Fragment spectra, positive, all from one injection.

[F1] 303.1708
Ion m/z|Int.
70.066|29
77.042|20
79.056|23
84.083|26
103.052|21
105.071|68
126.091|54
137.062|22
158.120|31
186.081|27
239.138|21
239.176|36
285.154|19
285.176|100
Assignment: Tentative composition C17H23N2O3+. The call may need more than this one scan. tR 3.2 min.

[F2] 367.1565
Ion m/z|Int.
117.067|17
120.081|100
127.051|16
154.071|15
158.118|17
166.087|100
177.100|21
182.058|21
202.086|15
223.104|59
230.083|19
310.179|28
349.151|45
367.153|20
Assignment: Low-mass fragments fit 120.081 C8H10N+. tR 3.2 min.

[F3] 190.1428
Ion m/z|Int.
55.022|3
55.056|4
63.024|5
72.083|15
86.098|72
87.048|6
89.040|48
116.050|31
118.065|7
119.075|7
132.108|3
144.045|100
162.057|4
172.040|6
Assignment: Not annotated. tR 3.2 min.

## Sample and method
Source given for the study: vinegar
MS platform: Agilent 5977B,  TripleTOF5600
Material: commercial vinegar
Study: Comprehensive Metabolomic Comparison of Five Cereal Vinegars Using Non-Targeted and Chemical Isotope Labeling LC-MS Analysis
Tags: GC-MS, LC-MS
Repository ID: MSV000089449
